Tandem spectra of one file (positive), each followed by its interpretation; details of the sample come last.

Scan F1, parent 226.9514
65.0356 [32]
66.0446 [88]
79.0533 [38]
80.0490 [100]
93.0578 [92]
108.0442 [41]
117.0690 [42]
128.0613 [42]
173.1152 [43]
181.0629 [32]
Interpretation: Unassigned. RT 1173 s.

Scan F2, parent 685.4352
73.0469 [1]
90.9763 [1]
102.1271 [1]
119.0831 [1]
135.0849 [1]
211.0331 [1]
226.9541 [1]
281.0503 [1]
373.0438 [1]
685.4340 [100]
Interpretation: Tentative composition C42H63NaO4P+. This ion alone may not settle the call. RT 1092 s.

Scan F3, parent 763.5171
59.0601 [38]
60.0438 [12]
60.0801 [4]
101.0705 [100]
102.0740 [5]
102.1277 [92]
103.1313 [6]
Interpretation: Fragments with one fitting formula: 102.1277 C6H16N+, 101.0705 C4H9N2O+, 60.0438 C2H6NO+, 59.0601 C2H7N2+. RT 1105 s.

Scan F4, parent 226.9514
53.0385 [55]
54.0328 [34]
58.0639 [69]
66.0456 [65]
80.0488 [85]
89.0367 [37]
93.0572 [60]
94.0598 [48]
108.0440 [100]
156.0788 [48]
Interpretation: Unknown. RT 1179 s.

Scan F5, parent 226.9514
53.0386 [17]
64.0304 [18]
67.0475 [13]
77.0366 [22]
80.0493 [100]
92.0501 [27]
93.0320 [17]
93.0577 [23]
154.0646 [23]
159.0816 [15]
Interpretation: No annotation. RT 1188 s.

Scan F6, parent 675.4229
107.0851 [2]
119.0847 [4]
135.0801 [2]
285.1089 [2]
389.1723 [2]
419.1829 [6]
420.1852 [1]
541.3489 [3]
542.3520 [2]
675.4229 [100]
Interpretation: Fragments with one fitting formula: 135.0801 C9H11O+, 119.0847 C9H11+, 107.0851 C8H11+. RT 1144 s.

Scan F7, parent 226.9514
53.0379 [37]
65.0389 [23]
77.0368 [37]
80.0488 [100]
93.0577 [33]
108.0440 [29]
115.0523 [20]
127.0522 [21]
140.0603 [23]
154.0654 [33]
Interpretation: No confident match or formula. RT 1191 s.

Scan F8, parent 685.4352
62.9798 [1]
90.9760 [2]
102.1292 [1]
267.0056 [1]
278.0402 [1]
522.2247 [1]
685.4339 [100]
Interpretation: Ion formula C42H63NaO4P+; adduct and structure open. This ion alone may not settle the call. RT 1098 s.

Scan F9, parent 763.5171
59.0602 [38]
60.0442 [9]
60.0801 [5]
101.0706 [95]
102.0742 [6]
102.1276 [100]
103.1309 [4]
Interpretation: Fragments with one fitting formula: 102.1276 C6H16N+, 101.0706 C4H9N2O+, 60.0801 C3H10N+, 60.0442 C2H6NO+, 59.0602 C2H7N2+. RT 1099 s.

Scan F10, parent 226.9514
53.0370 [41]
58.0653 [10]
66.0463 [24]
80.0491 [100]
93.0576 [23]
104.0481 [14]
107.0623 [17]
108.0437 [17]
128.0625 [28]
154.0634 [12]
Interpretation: Unknown. RT 1154 s.

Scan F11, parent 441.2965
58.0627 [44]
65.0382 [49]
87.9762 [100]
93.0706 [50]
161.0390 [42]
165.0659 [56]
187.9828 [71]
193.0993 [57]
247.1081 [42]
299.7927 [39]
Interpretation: Fragments with one fitting formula: 65.0382 C5H5+. RT 1133 s.

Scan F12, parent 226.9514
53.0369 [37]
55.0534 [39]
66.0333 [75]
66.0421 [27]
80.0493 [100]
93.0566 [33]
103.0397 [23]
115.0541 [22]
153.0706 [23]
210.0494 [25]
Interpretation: Unassigned. RT 1170 s.

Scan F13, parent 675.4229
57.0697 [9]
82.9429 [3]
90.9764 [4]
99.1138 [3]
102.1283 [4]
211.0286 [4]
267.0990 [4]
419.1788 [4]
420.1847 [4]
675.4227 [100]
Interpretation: Tentative composition C40H60NaO7+. This scan alone may not settle the call. RT 1147 s.

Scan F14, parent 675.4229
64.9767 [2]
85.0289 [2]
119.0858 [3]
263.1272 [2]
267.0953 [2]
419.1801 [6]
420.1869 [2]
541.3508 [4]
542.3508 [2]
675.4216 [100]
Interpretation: C40H60NaO7+; most likely C40H60O7 as [M+Na]+. No structure assigned. This scan alone may not settle the call. (p = 0.71). RT 1163 s.
Annotated peaks: 675.4216 C40H60NaO7+ precursor | 263.1272 C15H19O4+ | 119.0858 C9H11+ | 85.0289 C4H5O2+

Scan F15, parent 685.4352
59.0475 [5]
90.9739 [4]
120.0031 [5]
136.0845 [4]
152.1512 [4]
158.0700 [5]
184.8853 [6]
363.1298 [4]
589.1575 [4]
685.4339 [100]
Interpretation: Unassigned. RT 1117 s.

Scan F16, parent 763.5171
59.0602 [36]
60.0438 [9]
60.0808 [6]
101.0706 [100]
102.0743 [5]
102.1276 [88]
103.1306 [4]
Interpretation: Fragments with one fitting formula: 102.1276 C6H16N+, 101.0706 C4H9N2O+, 60.0808 C3H10N+, 60.0438 C2H6NO+, 59.0602 C2H7N2+. RT 1102 s.

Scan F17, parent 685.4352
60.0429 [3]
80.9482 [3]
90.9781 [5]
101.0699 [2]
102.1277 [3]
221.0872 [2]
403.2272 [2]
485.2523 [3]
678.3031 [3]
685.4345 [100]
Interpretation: Tentative composition C42H63NaO4P+. This ion alone may not settle the call. RT 1110 s.

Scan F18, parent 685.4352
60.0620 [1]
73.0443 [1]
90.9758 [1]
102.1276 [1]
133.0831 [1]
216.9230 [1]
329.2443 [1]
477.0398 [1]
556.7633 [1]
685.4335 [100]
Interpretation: Ion formula C42H63NaO4P+; adduct and structure open. This ion alone may not settle the call. RT 1104 s.

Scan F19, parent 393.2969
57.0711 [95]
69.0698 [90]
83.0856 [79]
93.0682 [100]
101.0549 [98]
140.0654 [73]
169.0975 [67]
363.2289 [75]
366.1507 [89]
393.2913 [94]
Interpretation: Fragments with one fitting formula: 83.0856 C6H11+, 69.0698 C5H9+. RT 1080 s.

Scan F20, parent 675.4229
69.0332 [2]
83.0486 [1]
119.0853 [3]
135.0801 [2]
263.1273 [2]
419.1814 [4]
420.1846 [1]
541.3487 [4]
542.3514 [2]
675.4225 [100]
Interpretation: C40H60NaO7+; most likely C40H60O7 as [M+Na]+. No structure assigned. (p = 0.71). RT 1156 s.
Ranked candidates for C40H60O7 [M+Na]+: 0.07 CCCCCCCCCCCCCCCC(=O)OCC(O)C1OC(c2ccc(C)c(C)c2)OC2COC(c3ccc(C)c(C)c3)OC21 (in silico) | 0.04 CCCCCCCCCCCCCCCC(=O)OCC(O)C1OC(c2ccc(CC)cc2)OC2COC(c3ccc(CC)cc3)OC21 (in silico) | 0.03 CCCCCCCCCCCCCCCC(=O)OC(CO)C1OC(c2ccc(C)c(C)c2)OC2COC(c3ccc(C)c(C)c3)OC21 (in silico) | 0.86 other
Annotated peaks: 675.4225 C40H60NaO7+ precursor | 541.3487 C31H50NaO6+ (loss of C9H10O) | 419.1814 C24H28NaO5+ | 263.1273 C15H19O4+ | 135.0801 C9H11O+ | 119.0853 C9H11+ | 83.0486 C5H7O+ | 69.0332 C4H5O+

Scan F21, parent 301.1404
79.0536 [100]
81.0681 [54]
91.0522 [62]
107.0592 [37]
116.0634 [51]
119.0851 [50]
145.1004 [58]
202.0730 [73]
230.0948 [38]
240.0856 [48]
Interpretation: Tentative composition C16H22NaO4+. (p = 0.88). RT 1121 s.
Annotated peaks: 145.1004 C11H13+ (loss of C5H9NaO4) | 119.0851 C9H11+ (loss of C7H11NaO4) | 79.0536 C6H7+

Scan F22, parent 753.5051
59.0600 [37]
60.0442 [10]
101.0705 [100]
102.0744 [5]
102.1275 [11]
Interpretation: Ranked ion formulas (unconfirmed): C44H69N2O8+ 0.14. Fragments with one fitting formula: 102.1275 C6H16N+, 101.0705 C4H9N2O+, 60.0442 C2H6NO+, 59.0600 C2H7N2+. RT 1161 s.

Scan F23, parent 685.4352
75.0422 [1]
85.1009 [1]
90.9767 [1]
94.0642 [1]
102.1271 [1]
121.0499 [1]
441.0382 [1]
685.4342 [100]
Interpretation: Tentative composition C42H63NaO4P+. This ion alone may not settle the call. RT 1095 s.

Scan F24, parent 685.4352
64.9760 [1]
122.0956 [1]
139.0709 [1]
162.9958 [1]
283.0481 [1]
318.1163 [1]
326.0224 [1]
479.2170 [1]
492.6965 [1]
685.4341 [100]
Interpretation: Ion formula C42H63NaO4P+; adduct and structure open. This ion alone may not settle the call. RT 1101 s.

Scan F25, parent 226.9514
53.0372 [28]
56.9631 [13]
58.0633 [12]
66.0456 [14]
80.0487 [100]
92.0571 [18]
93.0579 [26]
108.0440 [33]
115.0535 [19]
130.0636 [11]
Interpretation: Unknown. RT 1176 s.

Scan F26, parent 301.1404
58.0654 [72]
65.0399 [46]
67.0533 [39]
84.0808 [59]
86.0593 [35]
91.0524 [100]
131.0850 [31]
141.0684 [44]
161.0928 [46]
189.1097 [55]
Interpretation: Fragments with one fitting formula: 131.0850 C10H11+, 86.0593 C4H8NO+, 84.0808 C5H10N+, 58.0654 C3H8N+. RT 1185 s.

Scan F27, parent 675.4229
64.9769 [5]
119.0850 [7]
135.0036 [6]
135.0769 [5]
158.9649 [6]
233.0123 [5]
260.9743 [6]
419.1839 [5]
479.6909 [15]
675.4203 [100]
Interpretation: Tentative composition C40H60NaO7+. This scan alone may not settle the call. RT 1167 s.

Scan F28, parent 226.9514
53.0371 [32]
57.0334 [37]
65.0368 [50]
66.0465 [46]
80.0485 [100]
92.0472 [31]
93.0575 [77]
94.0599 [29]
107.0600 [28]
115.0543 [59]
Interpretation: Not annotated. RT 1198 s.

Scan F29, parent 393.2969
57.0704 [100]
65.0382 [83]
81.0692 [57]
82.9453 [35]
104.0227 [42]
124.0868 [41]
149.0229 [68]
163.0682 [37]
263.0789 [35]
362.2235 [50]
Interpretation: Tentative composition C22H42NaO4+. The call may need more than this one scan. RT 1077 s.

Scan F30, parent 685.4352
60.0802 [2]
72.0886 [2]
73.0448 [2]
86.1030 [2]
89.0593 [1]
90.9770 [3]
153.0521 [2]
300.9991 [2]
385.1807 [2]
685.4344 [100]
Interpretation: Tentative composition C42H63NaO4P+. This ion alone may not settle the call. RT 1108 s.

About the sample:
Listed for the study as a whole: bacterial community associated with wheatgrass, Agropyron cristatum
Mass spectrometer: Agilent iFunnel 6550 Q-ToF LC/MS System
Preparation in this study: Agilent Eclipse C18 column (1.8 um, 2.1x50 mm), water/acetonitrile gradient with 0.1% formic acid, 2-98% in 18 min, 0.4 mL/min; Agilent 6550 Q-ToF, positive mode MS/MS.
Study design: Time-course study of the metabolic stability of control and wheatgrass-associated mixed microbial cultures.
Material: mixed microbial culture
Dataset: Metabolic output from Wheatgrass Mixed Microbial Culture
